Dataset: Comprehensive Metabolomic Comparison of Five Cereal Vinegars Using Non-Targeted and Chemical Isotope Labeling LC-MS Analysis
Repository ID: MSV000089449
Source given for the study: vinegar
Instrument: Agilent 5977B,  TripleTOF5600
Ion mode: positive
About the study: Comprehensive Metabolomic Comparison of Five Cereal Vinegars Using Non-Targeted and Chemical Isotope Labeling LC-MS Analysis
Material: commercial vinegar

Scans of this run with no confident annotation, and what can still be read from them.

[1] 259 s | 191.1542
80.0508 [2] <C5H6N+>,
108.0680 [3],
108.0779 [2],
109.0758 [4] <C6H9N2+ (C6H10 lost)>,
121.0757 [5] <C7H9N2+ (C5H10 lost)>,
133.0777 [3],
134.0853 [2],
135.0913 [4] <C8H11N2+ (C4H8 lost)>,
137.1066 [2] <C8H13N2+ (C4H6 lost)>,
147.0912 [3] <C9H11N2+ (C3H8 lost)>,
149.1071 [40] <C9H13N2+ (C3H6 lost)>,
150.1151 [10],
161.1059 [4],
163.0880 [3],
163.1207 [3],
175.1217 [2],
176.1302 [3],
191.1536 [100] <C12H19N2+ (precursor)>
ID: Ion C12H19N2+, likely [M+H]+ of C12H18N2; structure open. Confidence 0.70.

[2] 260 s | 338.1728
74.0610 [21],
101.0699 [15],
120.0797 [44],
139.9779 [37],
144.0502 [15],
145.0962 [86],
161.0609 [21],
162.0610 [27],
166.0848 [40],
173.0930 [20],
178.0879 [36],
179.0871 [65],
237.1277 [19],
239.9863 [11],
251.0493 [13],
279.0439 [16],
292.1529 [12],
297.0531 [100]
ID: Best ion formula, uncertain: C16H24N3O5+. This scan alone may not settle the call.

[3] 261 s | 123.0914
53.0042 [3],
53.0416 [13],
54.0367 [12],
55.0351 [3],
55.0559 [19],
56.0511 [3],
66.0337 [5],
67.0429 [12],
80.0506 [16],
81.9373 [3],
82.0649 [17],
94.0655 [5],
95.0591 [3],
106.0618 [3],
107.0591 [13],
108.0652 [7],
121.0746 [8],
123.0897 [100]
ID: Low-mass fragments fit 94.0655 C6H8N+, 82.0649 C5H8N+, 80.0506 C5H6N+, 66.0337 C4H4N+.

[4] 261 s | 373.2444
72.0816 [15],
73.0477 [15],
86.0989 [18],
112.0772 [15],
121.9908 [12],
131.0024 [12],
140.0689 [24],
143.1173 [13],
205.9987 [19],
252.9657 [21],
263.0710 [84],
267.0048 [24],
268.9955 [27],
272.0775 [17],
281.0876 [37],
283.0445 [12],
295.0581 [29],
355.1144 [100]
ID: Low-mass fragments fit 72.0816 C4H10N+.

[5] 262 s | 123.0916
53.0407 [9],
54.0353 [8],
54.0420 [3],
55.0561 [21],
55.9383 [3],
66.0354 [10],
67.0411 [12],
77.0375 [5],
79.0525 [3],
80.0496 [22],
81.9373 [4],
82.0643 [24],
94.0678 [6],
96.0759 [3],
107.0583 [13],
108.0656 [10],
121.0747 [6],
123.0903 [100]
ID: The ion is C7H11N2+.

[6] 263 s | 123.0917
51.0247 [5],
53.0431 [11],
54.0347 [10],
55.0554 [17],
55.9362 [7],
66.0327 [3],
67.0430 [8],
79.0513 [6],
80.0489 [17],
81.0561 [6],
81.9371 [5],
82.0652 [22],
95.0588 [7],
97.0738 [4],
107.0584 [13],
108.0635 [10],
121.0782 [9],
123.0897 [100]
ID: Low-mass fragments fit 82.0652 C5H8N+, 55.0554 C4H7+, 54.0347 C3H4N+. Candidate ion formulas, none certain: C7H11N2+, score 0.31. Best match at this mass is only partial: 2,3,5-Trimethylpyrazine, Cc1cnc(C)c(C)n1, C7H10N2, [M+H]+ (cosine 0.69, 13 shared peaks).

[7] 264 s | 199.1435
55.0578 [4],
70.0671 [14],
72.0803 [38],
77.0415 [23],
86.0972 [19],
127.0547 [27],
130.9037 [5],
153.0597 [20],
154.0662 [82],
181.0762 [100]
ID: Best ion formula, uncertain: C10H19N2O2+. The call may need more than this one scan. Some main peaks are unassigned, so the spectrum may be mixed.

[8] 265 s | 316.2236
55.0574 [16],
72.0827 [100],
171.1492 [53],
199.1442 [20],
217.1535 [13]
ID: The ion is C15H30N3O4+. Some main peaks are unassigned, so the spectrum may be mixed.
